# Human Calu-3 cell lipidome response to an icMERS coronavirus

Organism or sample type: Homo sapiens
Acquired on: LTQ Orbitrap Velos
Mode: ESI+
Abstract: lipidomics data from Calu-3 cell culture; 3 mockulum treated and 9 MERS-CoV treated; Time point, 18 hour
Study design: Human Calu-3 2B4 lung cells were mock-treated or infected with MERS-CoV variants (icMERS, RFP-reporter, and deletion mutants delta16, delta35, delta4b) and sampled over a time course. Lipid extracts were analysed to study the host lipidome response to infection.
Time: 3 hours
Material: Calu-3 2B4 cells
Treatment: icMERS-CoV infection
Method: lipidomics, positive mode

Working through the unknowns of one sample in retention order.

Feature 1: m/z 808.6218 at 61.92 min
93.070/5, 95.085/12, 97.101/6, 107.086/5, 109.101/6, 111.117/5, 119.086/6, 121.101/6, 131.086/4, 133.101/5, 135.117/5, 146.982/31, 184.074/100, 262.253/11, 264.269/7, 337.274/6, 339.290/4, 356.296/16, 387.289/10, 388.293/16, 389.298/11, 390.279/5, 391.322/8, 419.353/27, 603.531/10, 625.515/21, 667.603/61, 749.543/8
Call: Losses from the precursor: C2H8NO4P to 667.603. Ion formula probably C47H87NO7P+. Likely class: Glycerophospholipids. (p = 0.84)

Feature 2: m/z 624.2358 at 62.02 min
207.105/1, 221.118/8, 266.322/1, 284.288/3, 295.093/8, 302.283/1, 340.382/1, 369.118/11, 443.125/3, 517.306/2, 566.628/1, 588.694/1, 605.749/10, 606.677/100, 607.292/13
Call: Likely siloxane background ion. A better scan would help confirm this. (p = 0.93)

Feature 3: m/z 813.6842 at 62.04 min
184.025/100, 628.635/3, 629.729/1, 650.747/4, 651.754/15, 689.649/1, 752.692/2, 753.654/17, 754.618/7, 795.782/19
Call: Ion formula probably C47H94N2O6P+. A better scan would help confirm this.

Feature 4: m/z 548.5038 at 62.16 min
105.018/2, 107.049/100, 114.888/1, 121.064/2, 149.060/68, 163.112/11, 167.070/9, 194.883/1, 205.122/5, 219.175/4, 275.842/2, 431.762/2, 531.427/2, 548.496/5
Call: Peaks explained: 167.070 C9H11O3+, 163.112 C11H15O+, 149.060 C9H9O2+, 107.049 C7H7O+. [M+NH4]+ of C35H62O3; probably Irganox 1076, CCCCCCCCCCCCCCCCCCOC(=O)CCc1cc(C(C)(C)C)c(O)c(C(C)(C)C)c1 or a near isomer. (p = 0.82).
Candidates for C35H62O3 [M+NH4]+, with the chance of each: Irganox 1076, CCCCCCCCCCCCCCCCCCOC(=O)CCc1cc(C(C)(C)C)c(O)c(C(C)(C)C)c1 (0.82); other (0.18)

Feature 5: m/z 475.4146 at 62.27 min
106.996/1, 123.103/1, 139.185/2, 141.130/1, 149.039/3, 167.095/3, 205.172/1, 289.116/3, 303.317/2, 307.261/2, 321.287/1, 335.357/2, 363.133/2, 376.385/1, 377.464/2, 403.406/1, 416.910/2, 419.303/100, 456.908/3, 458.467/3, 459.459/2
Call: Ion formula probably C31H55O3+. A better scan would help confirm this. Much of the strong signal is not assigned to this ion.

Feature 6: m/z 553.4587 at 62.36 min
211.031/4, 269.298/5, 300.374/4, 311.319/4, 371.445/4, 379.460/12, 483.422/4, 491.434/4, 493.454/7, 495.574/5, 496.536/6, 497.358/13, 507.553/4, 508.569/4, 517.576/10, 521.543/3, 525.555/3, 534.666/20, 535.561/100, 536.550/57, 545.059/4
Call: Composition C35H62NaO3+; not identified further. This ion alone may not settle the call.

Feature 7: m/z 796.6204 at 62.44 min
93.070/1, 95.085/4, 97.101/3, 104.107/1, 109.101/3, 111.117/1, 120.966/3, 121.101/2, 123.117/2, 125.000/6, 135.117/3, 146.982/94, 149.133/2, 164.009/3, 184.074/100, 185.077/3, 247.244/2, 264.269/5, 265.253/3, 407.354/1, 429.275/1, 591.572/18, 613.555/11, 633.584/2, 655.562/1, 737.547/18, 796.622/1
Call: Losses from the precursor: C3H9N to 737.547. Peaks explained: 737.547 C41H79NaO7P+, 264.269 C18H34N+, 146.982 C2H5NaO4P+. Ion formula probably C44H88NNaO7P+. (p = 0.80)

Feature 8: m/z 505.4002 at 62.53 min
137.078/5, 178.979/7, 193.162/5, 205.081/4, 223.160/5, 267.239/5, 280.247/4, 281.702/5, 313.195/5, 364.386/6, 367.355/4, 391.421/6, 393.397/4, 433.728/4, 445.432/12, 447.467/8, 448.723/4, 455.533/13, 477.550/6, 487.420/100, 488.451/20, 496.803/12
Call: Ion formula probably C30H53N2O4+. A better scan would help confirm this.

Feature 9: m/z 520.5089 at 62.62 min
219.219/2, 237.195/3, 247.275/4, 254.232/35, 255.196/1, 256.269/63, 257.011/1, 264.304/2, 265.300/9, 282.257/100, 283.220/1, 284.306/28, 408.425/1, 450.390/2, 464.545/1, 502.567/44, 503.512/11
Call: Ion formula probably C34H66NO2+. Much of the strong signal is not assigned to this ion.

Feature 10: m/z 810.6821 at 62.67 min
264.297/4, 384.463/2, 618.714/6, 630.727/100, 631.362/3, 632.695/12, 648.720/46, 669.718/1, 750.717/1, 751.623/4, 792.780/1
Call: Composition C48H92NO8+; not identified further. A better scan would help confirm this. Much of the strong signal is not assigned to this ion.

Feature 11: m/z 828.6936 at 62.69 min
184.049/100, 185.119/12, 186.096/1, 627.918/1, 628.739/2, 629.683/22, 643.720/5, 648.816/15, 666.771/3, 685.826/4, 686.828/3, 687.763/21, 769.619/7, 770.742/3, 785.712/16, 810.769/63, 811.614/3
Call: Ion formula probably C48H94NO9+. A better scan would help confirm this. Much of the strong signal is not assigned to this ion.

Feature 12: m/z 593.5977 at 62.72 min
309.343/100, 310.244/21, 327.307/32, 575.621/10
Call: Ion formula probably C38H77N2O2+. A better scan would help confirm this. Much of the strong signal is not assigned to this ion.

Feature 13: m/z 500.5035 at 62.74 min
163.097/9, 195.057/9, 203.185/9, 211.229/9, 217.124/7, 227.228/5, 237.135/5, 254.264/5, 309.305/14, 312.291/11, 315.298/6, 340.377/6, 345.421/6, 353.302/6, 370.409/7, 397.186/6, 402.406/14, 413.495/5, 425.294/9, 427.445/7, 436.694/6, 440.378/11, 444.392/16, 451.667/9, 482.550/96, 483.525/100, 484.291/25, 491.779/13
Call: Ion formula probably C31H66NO3+. A better scan would help confirm this. Much of the strong signal is not assigned to this ion.

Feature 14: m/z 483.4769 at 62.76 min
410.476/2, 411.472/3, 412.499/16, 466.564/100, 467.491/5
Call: Ion formula probably C31H63O3+. A better scan would help confirm this. Much of the strong signal is not assigned to this ion.

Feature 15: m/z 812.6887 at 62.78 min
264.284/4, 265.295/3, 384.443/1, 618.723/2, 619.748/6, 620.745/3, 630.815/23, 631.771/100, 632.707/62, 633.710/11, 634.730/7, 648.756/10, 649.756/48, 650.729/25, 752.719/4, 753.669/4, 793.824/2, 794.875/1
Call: Ion formula probably C48H95NO6P+. This ion alone may not settle the call. Much of the strong signal is not assigned to this ion.

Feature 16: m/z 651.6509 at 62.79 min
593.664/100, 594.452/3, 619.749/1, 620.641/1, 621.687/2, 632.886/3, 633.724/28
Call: Likely inorganic or metal-containing ion. (p = 0.65)

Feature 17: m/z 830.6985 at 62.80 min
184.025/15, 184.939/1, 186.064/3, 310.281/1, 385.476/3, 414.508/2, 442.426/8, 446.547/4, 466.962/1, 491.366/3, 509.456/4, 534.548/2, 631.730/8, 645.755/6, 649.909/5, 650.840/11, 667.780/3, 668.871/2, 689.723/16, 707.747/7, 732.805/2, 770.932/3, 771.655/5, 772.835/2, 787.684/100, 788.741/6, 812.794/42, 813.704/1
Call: Ion C48H97NO7P+, likely [M+H]+ of C48H96NO7P; structure open. Likely class: Glycerophospholipids. A better scan would help confirm this. (p = 0.87)

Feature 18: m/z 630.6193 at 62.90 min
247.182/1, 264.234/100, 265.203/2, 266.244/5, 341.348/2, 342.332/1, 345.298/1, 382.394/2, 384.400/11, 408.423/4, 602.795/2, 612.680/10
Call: Composition C42H80NO2+; not identified further. A better scan would help confirm this.

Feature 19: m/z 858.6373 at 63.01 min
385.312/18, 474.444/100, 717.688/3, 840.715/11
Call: Composition C51H89NO7P+; not identified further. Likely class: Glycerophospholipids. A better scan would help confirm this. (p = 0.96)
